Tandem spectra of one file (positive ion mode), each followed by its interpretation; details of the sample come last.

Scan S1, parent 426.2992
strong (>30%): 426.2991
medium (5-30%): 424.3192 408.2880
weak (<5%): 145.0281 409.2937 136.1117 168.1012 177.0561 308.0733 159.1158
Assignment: Precursor loses H2O to 408.2880. By mass alone: 136.1117 C9H14N+. It comes off at 385 s.

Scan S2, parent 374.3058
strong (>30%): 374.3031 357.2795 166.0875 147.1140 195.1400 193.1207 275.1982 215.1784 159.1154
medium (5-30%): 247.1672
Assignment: Best ion formula, uncertain: C24H40NO2+. Much of the strong signal is not assigned to this ion. It comes off at 390 s.

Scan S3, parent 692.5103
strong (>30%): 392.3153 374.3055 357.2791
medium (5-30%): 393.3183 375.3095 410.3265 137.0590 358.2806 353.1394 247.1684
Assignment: Tentative formulas, best first: C37H74NO8S+ (score 0.38, explains 95%). It comes off at 390 s.

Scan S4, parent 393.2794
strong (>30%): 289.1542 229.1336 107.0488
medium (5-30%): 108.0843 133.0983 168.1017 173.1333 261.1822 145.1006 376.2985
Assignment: Best ion formula, uncertain: C27H37O2+. May be an in-source fragment. Much of the strong signal is not assigned to this ion. It comes off at 403 s.

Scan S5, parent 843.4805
strong (>30%): 293.1861 [C16H25N2O3+] 130.0649 [C9H8N+]
medium (5-30%): 180.1021 [C10H14NO2+] 168.1016 [C9H14NO2+] 294.1890 305.1849 [C17H25N2O3+] 422.2454 423.2456 [C22H35N2O6+] 295.1427 [C18H19N2O2+]
weak (<5%): 181.1043
Assignment: Best ion formula, uncertain: C50H63N6O6+. Class: Indoles and derivatives. Confidence 0.73. It comes off at 422 s.

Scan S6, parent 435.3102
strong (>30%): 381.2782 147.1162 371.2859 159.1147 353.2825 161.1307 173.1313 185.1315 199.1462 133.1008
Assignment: Best ion formula, uncertain: C26H43O5+. It comes off at 433 s.

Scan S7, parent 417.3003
strong (>30%): 359.2917 [C24H39O2+] 376.3205 295.1439 149.1321 [C11H17+] 135.1165 [C10H15+] 159.1177 [C12H15+] 109.1014 [C8H13+] 133.1003 [C10H13+] 213.1642 [C16H21+] 123.1160 [C9H15+]
Assignment: Best ion formula, uncertain: C26H41O4+. Confidence 0.66. It comes off at 433 s.

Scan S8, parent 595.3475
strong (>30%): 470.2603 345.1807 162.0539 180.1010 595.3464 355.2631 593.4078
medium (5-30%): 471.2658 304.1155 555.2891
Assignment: Unknown. It comes off at 497 s.

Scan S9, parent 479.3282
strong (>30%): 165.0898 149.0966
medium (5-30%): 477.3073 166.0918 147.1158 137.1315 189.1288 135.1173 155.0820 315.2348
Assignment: By mass alone: 149.0966 C10H13O+, 135.1173 C10H15+. It comes off at 536 s.

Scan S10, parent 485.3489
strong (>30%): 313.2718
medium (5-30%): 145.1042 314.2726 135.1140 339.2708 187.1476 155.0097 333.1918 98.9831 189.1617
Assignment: No annotation. It comes off at 567 s.

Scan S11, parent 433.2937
strong (>30%): 309.2576 [C23H33+] 145.1004 [C11H13+] 355.2619 [C24H35O2+] 149.1306
medium (5-30%): 199.1463 [C15H19+] 337.2503 [C24H33O+] 201.1616 161.1326 [C12H17+] 159.1154 [C12H15+] 310.2609
Assignment: Ion C26H41O5+, likely [M+H]+ of C26H40O5; structure open. Class: Steroids and steroid derivatives. Confidence 0.84. It comes off at 572 s.
Structure candidates for C26H40O5 [M+H]+, most likely first: CC(=O)OC1CCC2(C)C(CCC3C2CC(=O)C2(C)C(C(C)CCC(=O)O)CCC32)C1 (48%); not listed (52%)

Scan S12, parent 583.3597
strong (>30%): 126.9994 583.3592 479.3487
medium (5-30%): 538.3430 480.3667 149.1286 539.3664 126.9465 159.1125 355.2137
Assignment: Best ion formula, uncertain: C33H52NaO7+. It comes off at 581 s.

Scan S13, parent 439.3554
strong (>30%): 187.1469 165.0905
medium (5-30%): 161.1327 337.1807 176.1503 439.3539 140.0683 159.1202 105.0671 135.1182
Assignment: Best ion formula, uncertain: C30H47O2+. It comes off at 613 s.

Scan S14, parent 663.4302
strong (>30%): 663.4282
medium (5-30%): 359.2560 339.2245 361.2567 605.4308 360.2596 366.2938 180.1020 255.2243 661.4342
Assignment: Unassigned. It comes off at 622 s.

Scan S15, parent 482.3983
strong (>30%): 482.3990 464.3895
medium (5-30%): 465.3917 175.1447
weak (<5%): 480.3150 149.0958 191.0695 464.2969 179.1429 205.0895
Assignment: Precursor loses H2O to 464.3895. It comes off at 660 s.

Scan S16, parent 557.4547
strong (>30%): 557.4567 [precursor] 279.2314 [C18H31O2+] 109.1000 [C8H13+] 135.1173 [C10H15+]
medium (5-30%): 133.1013 [C10H13+] 123.1158 [C9H15+] 265.2173 [C17H29O2+] 95.0857 [C7H11+] 223.1659 121.1025
Assignment: Best ion formula, uncertain: C36H61O4+. Confidence 0.80. It comes off at 671 s.

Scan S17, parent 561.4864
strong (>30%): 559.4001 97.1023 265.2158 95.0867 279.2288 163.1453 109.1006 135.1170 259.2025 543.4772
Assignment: Best ion formula, uncertain: C36H65O4+. This scan alone may not settle the call. It comes off at 721 s.

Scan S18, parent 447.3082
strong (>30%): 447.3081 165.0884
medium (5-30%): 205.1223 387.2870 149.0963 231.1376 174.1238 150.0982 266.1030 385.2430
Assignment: Precursor loses C2H4O2 to 387.2870. By mass alone: 149.0963 C10H13O+. It comes off at 748 s.

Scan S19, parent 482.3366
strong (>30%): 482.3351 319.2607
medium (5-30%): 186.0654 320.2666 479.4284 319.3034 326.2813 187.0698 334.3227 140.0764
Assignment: No annotation. It comes off at 759 s.

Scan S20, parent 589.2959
strong (>30%): 301.1520
medium (5-30%): 288.1439 [C13H22NO6+] 302.1556 299.1374 [C17H19N2O3+]
weak (<5%): 289.1496 273.1574 273.1201 589.2936 [precursor] 587.2830 300.1451
Assignment: Tentatively CCC1=C(C)C(=O)NC1=Cc1[nH]c(Cc2[nH]c(CC3=NC(=O)C(C)=C3CC)c(CCC(=O)O)c2C)c(C)c1CCC(=O)O or a related isomer (C33H40N4O6, [M+H]+). Class: Tetrapyrroles and derivatives. Confidence 0.50. It comes off at 794 s.
Structure candidates for C33H40N4O6 [M+H]+, most likely first: CCC1=C(C)C(=Cc2[nH]c(Cc3[nH]c(C=C4NC(=O)C(CC)=C4C)c(C)c3CCC(=O)O)c(CCC(=O)O)c2C)NC1=O (25%); CCC1=C(C)C(=Cc2[nH]c(Cc3[nH]c(C=C4NC(=O)C(C)=C4CC)c(C)c3CCC(=O)O)c(CCC(=O)O)c2C)NC1=O (20%); CCC1=C(C)C(=O)N=C1Cc1[nH]c(Cc2[nH]c(CC3=NC(=O)C(C)=C3CC)c(C)c2CCC(=O)O)c(CCC(=O)O)c1C (6%); CCC1=C(C)C(=O)NC1=Cc1[nH]c(Cc2[nH]c(CC3=NC(=O)C(C)=C3CC)c(CCC(=O)O)c2C)c(C)c1CCC(=O)O (4%); not listed (45%)

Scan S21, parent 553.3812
strong (>30%): 313.1749 [C18H26NaO3+]
medium (5-30%): 553.3811 [precursor] 142.9361 314.1800 511.2764 315.1763 314.2113 311.9850 365.2018 113.0993
Assignment: Likely vitamin e succinate, Cc1c(C)c2c(c(C)c1OC(=O)CCC(=O)O)CCC(C)(CCCC(C)CCCC(C)CCCC(C)C)O2 or a close isomer (C33H54O5, [M+Na]+). This scan alone may not settle the call. Confidence 0.72. It comes off at 858 s.
Structure candidates for C33H54O5 [M+Na]+, most likely first: vitamin e succinate, Cc1c(C)c2c(c(C)c1OC(=O)CCC(=O)O)CCC(C)(CCCC(C)CCCC(C)CCCC(C)C)O2 (42%); not listed (58%)

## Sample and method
Listed for the study as a whole: Homo sapiens, Rattus norvegicus
Acquired on: maXis
Preparation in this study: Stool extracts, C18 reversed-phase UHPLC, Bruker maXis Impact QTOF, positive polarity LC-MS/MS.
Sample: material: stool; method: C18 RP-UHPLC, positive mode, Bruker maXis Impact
Study: Global Stool Dataset - C18-LC-MS/MS Positive polarity
